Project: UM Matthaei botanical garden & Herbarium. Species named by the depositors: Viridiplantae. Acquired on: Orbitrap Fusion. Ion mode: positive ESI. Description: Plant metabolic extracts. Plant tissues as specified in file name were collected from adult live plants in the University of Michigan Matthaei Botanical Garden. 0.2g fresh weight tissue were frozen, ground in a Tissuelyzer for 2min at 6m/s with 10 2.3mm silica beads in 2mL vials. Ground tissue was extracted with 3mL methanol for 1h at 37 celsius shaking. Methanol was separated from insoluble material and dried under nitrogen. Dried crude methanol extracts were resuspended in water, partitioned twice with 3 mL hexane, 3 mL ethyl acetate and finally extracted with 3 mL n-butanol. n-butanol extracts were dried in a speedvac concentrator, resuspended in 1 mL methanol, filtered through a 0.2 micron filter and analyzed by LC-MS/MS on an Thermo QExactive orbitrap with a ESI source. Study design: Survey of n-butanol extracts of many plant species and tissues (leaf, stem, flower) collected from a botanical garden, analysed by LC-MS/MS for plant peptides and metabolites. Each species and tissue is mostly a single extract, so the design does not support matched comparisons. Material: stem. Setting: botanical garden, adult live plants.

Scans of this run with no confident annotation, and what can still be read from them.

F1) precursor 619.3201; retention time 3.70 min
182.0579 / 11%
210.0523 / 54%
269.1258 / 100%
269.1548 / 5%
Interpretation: Formula candidates: C30H48N2NaO10+ (71% of fragment height).

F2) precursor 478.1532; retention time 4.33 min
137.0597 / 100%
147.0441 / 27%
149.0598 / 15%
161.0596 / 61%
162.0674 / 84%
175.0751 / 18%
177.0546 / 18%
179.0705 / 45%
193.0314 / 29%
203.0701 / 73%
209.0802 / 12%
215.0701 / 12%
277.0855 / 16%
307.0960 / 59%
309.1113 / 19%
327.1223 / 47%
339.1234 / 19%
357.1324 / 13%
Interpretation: Likely calcium adduct ion: CaC17H32N3O8S+. (p = 0.52)

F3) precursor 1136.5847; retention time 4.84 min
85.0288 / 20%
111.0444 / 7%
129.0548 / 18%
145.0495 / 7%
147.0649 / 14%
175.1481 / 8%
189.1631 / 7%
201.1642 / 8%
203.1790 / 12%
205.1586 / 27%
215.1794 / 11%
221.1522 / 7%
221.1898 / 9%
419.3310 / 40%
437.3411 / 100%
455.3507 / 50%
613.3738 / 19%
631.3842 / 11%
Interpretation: Ion C54H90NO24+, likely [M+NH4]+ of C54H86O24; structure open. Likely class: Prenol lipids. (p = 0.99).
Fragment ions: 85.0288 = C4H5O2+; 111.0444 = C6H7O2+; 129.0548 = C6H9O3+; 145.0495 = C6H9O4+; 147.0649 = C6H11O4+; 175.1481 = C13H19+; 189.1631 = C14H21+; 201.1642 = C15H21+; 203.1790 = C15H23+; 205.1586 = C14H21O+; 215.1794 = C16H23+; 221.1898 = C15H25O+; 419.3310 = C30H43O+; 437.3411 = C30H45O2+; 455.3507 = C30H47O3+; 631.3842 = C36H55O9+
Candidates for C54H86O24 [M+NH4]+, with the chance of each: CC1OC(OC2C(OC3C(OC4CCC5(C)C(CCC6(C)C5CC=C5C7CC(C)(COC8OC(CO)C(O)C(O)C8O)CC(=O)C7(C)CCC56C)C4(C)CO)OC(C(=O)O)C(O)C3O)OC(CO)C(O)C2O)C(O)C(O)C1O (10%); none of these (90%)

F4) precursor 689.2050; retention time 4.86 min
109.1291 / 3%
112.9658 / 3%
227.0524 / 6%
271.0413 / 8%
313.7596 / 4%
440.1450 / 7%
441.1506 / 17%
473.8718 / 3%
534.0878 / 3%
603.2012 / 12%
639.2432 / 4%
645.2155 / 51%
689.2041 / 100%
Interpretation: Best ion formula, uncertain: C31H38NaO16+. A better scan would help confirm this. (p = 0.88).
Fragment ions: 227.0524 = C8H12NaO6+; 441.1506 = C22H26NaO8+; 645.2155 = C30H38NaO14+ (CO2 lost); 689.2041 = precursor

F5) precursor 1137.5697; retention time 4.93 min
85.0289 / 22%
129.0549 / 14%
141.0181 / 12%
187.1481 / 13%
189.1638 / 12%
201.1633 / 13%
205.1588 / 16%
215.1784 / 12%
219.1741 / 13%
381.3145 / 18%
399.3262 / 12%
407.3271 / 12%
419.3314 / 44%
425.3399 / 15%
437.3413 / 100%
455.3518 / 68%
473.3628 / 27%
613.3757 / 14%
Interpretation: [M+H]+ of C54H88O25; a weak lead is CC1OC(OC2C(O)C(CO)OC(OC3C(C(=O)O)OC(OC4CCC5(C)C(CCC6(C)C5CC=C5C7CC(C)(C)C(O)C(O)C7(CO)C(O)CC56C)C4(C)C)C(OC4OC(CO)C(O)C(O)C4O)C3O)C2O)C(O)C(O)C1O or something close to it. Likely class: Prenol lipids. (p = 0.51).
Fragment ions: 85.0289 = C4H5O2+; 129.0549 = C6H9O3+; 141.0181 = C6H5O4+; 187.1481 = C14H19+; 189.1638 = C14H21+; 201.1633 = C15H21+; 205.1588 = C14H21O+; 219.1741 = C15H23O+; 381.3145 = C27H41O+; 399.3262 = C27H43O2+; 419.3314 = C30H43O+; 425.3399 = C29H45O2+; 437.3413 = C30H45O2+; 455.3518 = C30H47O3+; 473.3628 = C30H49O4+

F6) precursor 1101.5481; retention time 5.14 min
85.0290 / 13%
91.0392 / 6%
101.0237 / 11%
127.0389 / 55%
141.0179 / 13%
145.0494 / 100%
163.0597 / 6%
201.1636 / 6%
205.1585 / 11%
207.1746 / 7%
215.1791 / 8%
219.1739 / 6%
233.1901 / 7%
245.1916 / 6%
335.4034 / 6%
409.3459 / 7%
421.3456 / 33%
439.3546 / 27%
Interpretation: [M+H-H2O]+ of C54H86O24; a weak lead is CC1(C)CCC2(C(=O)OC3OC(CO)C(O)C(O)C3O)CCC3(C)C(=CCC4C5(C)CCC(OC6OC(C(=O)O)C(O)C(O)C6OC6OC(CO)C(OC7OC(CO)C(O)C(O)C7O)C(O)C6O)C(C)(C)C5CCC43C)C2C1 or something close to it. (p = 0.50).
Fragment ions: 85.0290 = C4H5O2+; 91.0392 = C3H7O3+; 101.0237 = C4H5O3+; 127.0389 = C6H7O3+; 141.0179 = C6H5O4+; 145.0494 = C6H9O4+; 163.0597 = C6H11O5+; 201.1636 = C15H21+; 205.1585 = C14H21O+; 207.1746 = C14H23O+; 215.1791 = C16H23+; 219.1739 = C15H23O+; 233.1901 = C16H25O+; 409.3459 = C29H45O+; 421.3456 = C30H45O+

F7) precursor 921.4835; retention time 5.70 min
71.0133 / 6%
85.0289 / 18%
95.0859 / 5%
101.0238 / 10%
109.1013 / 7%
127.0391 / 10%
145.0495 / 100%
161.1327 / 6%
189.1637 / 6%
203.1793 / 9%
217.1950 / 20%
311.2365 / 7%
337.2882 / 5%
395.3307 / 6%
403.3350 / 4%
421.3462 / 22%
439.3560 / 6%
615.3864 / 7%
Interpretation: Best ion formula, uncertain: C48H73O17+. (p = 0.86).
Fragment ions: 71.0133 = C3H3O2+; 85.0289 = C4H5O2+; 95.0859 = C7H11+; 101.0238 = C4H5O3+; 109.1013 = C8H13+; 127.0391 = C6H7O3+; 145.0495 = C6H9O4+; 161.1327 = C12H17+; 189.1637 = C14H21+; 203.1793 = C15H23+; 217.1950 = C16H25+; 311.2365 = C22H31O+; 337.2882 = C25H37+; 395.3307 = C28H43O+; 403.3350 = C30H43+; 421.3462 = C30H45O+; 439.3560 = C30H47O2+

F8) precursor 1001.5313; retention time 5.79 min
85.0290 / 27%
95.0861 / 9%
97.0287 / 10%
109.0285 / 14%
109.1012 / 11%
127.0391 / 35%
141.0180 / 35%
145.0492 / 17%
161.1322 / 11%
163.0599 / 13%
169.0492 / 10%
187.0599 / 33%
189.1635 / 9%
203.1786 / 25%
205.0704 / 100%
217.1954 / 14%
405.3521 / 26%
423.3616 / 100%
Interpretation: Ion C50H81O20+, likely [M+H]+ of C50H80O20; structure open. (p = 0.87).
Fragment ions: 85.0290 = C4H5O2+; 95.0861 = C7H11+; 97.0287 = C5H5O2+; 109.0285 = C6H5O2+; 109.1012 = C8H13+; 127.0391 = C6H7O3+; 141.0180 = C6H5O4+; 145.0492 = C6H9O4+; 161.1322 = C12H17+; 163.0599 = C6H11O5+; 169.0492 = C8H9O4+; 187.0599 = C8H11O5+; 189.1635 = C14H21+; 203.1786 = C15H23+; 205.0704 = C8H13O6+; 217.1954 = C16H25+; 405.3521 = C30H45+; 423.3616 = C30H47O+

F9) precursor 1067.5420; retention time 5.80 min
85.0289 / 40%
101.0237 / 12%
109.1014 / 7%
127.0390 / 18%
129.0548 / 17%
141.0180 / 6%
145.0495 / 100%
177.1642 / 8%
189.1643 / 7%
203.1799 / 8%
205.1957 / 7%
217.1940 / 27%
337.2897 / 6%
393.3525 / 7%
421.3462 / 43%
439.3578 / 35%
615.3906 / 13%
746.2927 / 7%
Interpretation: Best ion formula, uncertain: C54H83O21+. (p = 0.58).
Fragment ions: 85.0289 = C4H5O2+; 101.0237 = C4H5O3+; 109.1014 = C8H13+; 127.0390 = C6H7O3+; 129.0548 = C6H9O3+; 141.0180 = C6H5O4+; 145.0495 = C6H9O4+; 177.1642 = C13H21+; 189.1643 = C14H21+; 203.1799 = C15H23+; 205.1957 = C15H25+; 337.2897 = C25H37+; 393.3525 = C29H45+; 421.3462 = C30H45O+; 439.3578 = C30H47O2+; 615.3906 = C36H55O8+

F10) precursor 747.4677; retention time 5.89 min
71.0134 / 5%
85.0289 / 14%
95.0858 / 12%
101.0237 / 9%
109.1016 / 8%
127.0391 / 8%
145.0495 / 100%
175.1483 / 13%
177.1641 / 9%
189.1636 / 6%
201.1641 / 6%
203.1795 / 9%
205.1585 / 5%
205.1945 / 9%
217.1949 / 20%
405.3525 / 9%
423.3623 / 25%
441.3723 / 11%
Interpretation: Best ion formula, uncertain: C42H67O11+. (p = 0.65).
Fragment ions: 71.0134 = C3H3O2+; 85.0289 = C4H5O2+; 95.0858 = C7H11+; 101.0237 = C4H5O3+; 109.1016 = C8H13+; 127.0391 = C6H7O3+; 145.0495 = C6H9O4+; 175.1483 = C13H19+; 177.1641 = C13H21+; 189.1636 = C14H21+; 201.1641 = C15H21+; 203.1795 = C15H23+; 205.1585 = C14H21O+; 205.1945 = C15H25+; 217.1949 = C16H25+; 405.3525 = C30H45+; 423.3623 = C30H47O+; 441.3723 = C30H49O2+

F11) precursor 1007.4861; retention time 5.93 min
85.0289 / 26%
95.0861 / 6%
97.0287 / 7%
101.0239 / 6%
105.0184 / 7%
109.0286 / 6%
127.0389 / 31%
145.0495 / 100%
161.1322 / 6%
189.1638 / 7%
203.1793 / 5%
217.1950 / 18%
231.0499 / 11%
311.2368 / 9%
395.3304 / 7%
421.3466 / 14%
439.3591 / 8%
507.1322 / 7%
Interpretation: Ion C49H76NaO20+, likely [M+Na]+ of C49H76O20; structure open. Another ion of the same compound would help confirm this. (p = 0.71).
Fragment ions: 85.0289 = C4H5O2+; 95.0861 = C7H11+; 97.0287 = C5H5O2+; 101.0239 = C4H5O3+; 105.0184 = C3H5O4+; 109.0286 = C6H5O2+; 127.0389 = C6H7O3+; 145.0495 = C6H9O4+; 161.1322 = C12H17+; 189.1638 = C14H21+; 203.1793 = C15H23+; 217.1950 = C16H25+; 231.0499 = C9H11O7+; 311.2368 = C22H31O+; 439.3591 = C30H47O2+; 507.1322 = C18H28NaO15+

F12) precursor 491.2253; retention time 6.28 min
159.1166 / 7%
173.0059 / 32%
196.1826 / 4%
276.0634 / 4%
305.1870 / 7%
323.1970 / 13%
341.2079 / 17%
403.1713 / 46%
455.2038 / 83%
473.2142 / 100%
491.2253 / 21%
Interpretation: Ion C24H36NaO9+, likely [M+Na]+ of C24H36O9; structure open. (p = 0.78).
Fragment ions: 159.1166 = C12H15+; 173.0059 = C4H6NaO6+; 305.1870 = C20H26NaO+; 323.1970 = C20H28NaO2+; 341.2079 = C20H30NaO3+; 403.1713 = C20H28NaO7+ (C4H8O2 lost); 473.2142 = C24H34NaO8+ (H2O lost); 491.2253 = precursor

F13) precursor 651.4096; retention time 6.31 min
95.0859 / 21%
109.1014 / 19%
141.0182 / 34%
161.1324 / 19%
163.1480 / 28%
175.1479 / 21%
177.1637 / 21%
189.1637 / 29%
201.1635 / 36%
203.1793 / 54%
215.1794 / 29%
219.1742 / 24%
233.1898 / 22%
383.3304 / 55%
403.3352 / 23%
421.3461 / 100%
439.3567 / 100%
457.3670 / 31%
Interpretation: [M+H]+ of C36H58O10; a weak lead is soyasapogenol A 3-O-beta-glucuronide, CC1(C)CC2C3=CCC4C5(C)CCC(OC6OC(C(=O)O)C(O)C(O)C6O)C(C)(CO)C5CCC4(C)C3(C)CCC2(C)C(O)C1O or something close to it. (p = 0.51).
Fragment ions: 95.0859 = C7H11+; 109.1014 = C8H13+; 141.0182 = C6H5O4+; 161.1324 = C12H17+; 163.1480 = C12H19+; 175.1479 = C13H19+; 177.1637 = C13H21+; 189.1637 = C14H21+; 201.1635 = C15H21+; 203.1793 = C15H23+; 215.1794 = C16H23+; 219.1742 = C15H23O+; 233.1898 = C16H25O+; 383.3304 = C27H43O+; 421.3461 = C30H45O+; 439.3567 = C30H47O2+; 457.3670 = C30H49O3+
Candidates for C36H58O10 [M+H]+, with the chance of each: soyasapogenol A 3-O-beta-glucuronide, CC1(C)CC2C3=CCC4C5(C)CCC(OC6OC(C(=O)O)C(O)C(O)C6O)C(C)(CO)C5CCC4(C)C3(C)CCC2(C)C(O)C1O (28%); none of these (72%)

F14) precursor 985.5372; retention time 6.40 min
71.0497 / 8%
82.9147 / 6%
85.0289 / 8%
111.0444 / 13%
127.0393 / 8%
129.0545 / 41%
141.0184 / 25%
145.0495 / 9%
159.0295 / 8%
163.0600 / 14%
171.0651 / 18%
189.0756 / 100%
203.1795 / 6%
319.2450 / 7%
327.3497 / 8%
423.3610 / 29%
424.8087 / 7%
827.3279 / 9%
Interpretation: Ion C50H81O19+, likely [M+H]+ of C50H80O19; structure open. Likely class: Prenol lipids. (p = 0.84).
Fragment ions: 71.0497 = C4H7O+; 85.0289 = C4H5O2+; 111.0444 = C6H7O2+; 127.0393 = C6H7O3+; 129.0545 = C6H9O3+; 141.0184 = C6H5O4+; 145.0495 = C6H9O4+; 159.0295 = C6H7O5+; 163.0600 = C6H11O5+; 171.0651 = C8H11O4+; 189.0756 = C8H13O5+; 203.1795 = C15H23+; 423.3610 = C30H47O+

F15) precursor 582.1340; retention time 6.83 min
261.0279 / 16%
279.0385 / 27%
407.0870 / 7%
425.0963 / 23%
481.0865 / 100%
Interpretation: Formula candidates: C25H25N3NaO12+ (82% of fragment height).

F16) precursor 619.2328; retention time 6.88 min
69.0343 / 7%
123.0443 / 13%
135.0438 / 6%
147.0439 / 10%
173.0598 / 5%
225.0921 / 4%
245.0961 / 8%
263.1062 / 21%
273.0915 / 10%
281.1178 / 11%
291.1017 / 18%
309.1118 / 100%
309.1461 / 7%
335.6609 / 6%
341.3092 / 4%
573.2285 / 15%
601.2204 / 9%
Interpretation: Precursor loses CH2O2 to 573.2285. Formula candidates: C38H35O8+ (80% of fragment height); C30H39N2O10S+ (90% of fragment height). Top candidate: [M+H]+ of C38H34O8. If C38H35O8+: main product ions: 601.2204 C38H33O7+, 573.2285 C37H33O6+, 309.1118 C19H17O4+, 291.1017 C19H15O3+, 281.1178 C18H17O3+, 273.0915 C19H13O2+, 263.1062 C18H15O2+, 245.0961 C18H13O+, 225.0921 C15H13O2+, 173.0598 C11H9O2+, 147.0439 C9H7O2+, 135.0438 C8H7O2+, 123.0443 C7H7O2+, 69.0343 C4H5O+.

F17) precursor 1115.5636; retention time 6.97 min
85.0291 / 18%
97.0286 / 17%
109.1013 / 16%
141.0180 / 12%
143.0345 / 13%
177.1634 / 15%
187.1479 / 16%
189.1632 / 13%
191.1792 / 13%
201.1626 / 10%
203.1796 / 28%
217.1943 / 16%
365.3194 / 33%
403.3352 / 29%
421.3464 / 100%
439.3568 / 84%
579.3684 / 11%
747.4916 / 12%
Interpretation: Best ion formula, uncertain: C55H87O23+. (p = 0.82).
Fragment ions: 85.0291 = C4H5O2+; 97.0286 = C5H5O2+; 109.1013 = C8H13+; 141.0180 = C6H5O4+; 143.0345 = C6H7O4+; 177.1634 = C13H21+; 187.1479 = C14H19+; 189.1632 = C14H21+; 191.1792 = C14H23+; 203.1796 = C15H23+; 217.1943 = C16H25+; 365.3194 = C27H41+; 403.3352 = C30H43+; 421.3464 = C30H45O+; 439.3568 = C30H47O2+; 747.4916 = C39H71O13+

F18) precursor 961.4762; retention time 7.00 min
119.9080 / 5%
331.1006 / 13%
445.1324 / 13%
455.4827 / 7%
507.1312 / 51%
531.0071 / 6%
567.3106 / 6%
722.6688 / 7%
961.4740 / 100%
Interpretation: Best ion formula, uncertain: C48H74NaO18+. (p = 0.83).
Fragment ions: 331.1006 = C12H20NaO9+; 455.4827 = C30H63O2+; 961.4740 = precursor

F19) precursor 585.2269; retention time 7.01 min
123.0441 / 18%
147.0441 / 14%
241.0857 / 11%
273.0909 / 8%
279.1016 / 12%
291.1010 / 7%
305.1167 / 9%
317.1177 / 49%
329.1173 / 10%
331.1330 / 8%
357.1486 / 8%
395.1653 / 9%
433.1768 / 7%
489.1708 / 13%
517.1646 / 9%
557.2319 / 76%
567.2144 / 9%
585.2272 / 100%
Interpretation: Best ion formula, uncertain: C38H33O6+. Another ion of the same compound would help confirm this. (p = 0.90).
Fragment ions: 123.0441 = C7H7O2+; 147.0441 = C9H7O2+; 241.0857 = C15H13O3+; 273.0909 = C19H13O2+; 279.1016 = C18H15O3+; 291.1010 = C19H15O3+; 305.1167 = C20H17O3+; 317.1177 = C21H17O3+; 329.1173 = C22H17O3+; 331.1330 = C22H19O3+; 357.1486 = C24H21O3+; 395.1653 = C27H23O3+; 489.1708 = C32H25O5+ (C6H8O lost); 517.1646 = C33H25O6+ (C5H8 lost); 557.2319 = C37H33O5+ (CO lost); 567.2144 = C38H31O5+ (H2O lost); 585.2272 = precursor

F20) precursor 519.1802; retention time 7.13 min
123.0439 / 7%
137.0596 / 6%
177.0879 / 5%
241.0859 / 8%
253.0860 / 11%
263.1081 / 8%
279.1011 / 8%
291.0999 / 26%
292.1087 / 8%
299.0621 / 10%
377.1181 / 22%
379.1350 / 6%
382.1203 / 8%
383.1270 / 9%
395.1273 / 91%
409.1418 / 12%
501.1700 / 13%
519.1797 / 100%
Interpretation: Precursor loses H2O to 501.1700. Formula candidates: C19H32N2NaO13+ (93% of fragment height); C25H31N2O8S+ (93% of fragment height). Top candidate: [M+Na]+ of C19H32N2O13. If C19H32N2NaO13+: peaks explained: 501.1700 C19H30N2NaO12+, 409.1418 C13H26N2NaO11+, 395.1273 C12H24N2NaO11+, 383.1270 C11H24N2NaO11+, 299.0621 C9H15O11+, 279.1011 C18H15O3+, 263.1081 C18H15O2+, 253.0860 C16H13O3+, 241.0859 C15H13O3+, 137.0596 C8H9O2+, 123.0439 C7H7O2+.

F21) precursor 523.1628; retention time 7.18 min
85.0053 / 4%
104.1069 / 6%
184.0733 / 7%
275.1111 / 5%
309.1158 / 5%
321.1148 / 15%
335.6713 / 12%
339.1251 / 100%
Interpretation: Fragments with one fitting formula: 104.1069 C5H14NO+.

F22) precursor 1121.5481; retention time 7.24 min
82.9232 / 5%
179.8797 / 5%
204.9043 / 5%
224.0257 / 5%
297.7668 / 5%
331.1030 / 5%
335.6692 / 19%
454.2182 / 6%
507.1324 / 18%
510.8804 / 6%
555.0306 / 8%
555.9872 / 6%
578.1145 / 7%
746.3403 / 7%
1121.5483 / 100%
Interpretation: Best ion formula, uncertain: C55H86NaO22+. Another ion of the same compound would help confirm this.

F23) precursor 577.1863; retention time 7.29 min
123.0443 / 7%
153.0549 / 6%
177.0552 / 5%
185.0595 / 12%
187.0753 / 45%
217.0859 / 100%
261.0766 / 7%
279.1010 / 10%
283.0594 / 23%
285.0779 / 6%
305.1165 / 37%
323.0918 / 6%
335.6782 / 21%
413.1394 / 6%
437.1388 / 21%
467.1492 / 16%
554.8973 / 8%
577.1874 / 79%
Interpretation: Fragments with one fitting formula: 153.0549 C8H9O3+, 123.0443 C7H7O2+. Formula candidates: C35H29O8+ (81% of fragment height); C23H33N2O15+ (81% of fragment height).

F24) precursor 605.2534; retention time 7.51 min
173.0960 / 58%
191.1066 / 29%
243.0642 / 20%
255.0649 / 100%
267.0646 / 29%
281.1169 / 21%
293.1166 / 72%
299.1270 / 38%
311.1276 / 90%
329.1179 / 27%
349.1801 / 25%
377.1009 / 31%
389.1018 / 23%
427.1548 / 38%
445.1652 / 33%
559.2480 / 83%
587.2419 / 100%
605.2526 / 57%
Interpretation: Ion C38H37O7+, likely [M+H]+ of C38H36O7; structure open. Likely class: Stilbenes. (p = 0.80).
Fragment ions: 173.0960 = C12H13O+; 191.1066 = C12H15O2+; 243.0642 = C14H11O4+; 255.0649 = C15H11O4+; 267.0646 = C16H11O4+; 281.1169 = C18H17O3+; 293.1166 = C19H17O3+; 299.1270 = C18H19O4+; 311.1276 = C19H19O4+; 329.1179 = C22H17O3+; 349.1801 = C23H25O3+; 377.1009 = C22H17O6+; 389.1018 = C23H17O6+; 427.1548 = C27H23O5+; 445.1652 = C27H25O6+; 559.2480 = C37H35O5+ (CH2O2 lost); 587.2419 = C38H35O6+ (H2O lost); 605.2526 = precursor
Candidates for C38H36O7 [M+H]+, with the chance of each: CC(C)=CC1CC(C)(C=Cc2cc(C=Cc3cc(O)cc(O)c3)ccc2O)Oc2cc(C=Cc3ccc(O)c(O)c3)cc(O)c21 (15%); none of these (85%)

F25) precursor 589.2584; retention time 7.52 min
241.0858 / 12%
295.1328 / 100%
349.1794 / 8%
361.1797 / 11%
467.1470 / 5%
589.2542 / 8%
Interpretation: Best ion formula, uncertain: C38H37O6+. Likely class: Stilbenes. (p = 0.80).
Fragment ions: 241.0858 = C15H13O3+; 295.1328 = C19H19O3+; 349.1794 = C23H25O3+; 361.1797 = C24H25O3+; 467.1470 = C29H23O6+; 589.2542 = precursor
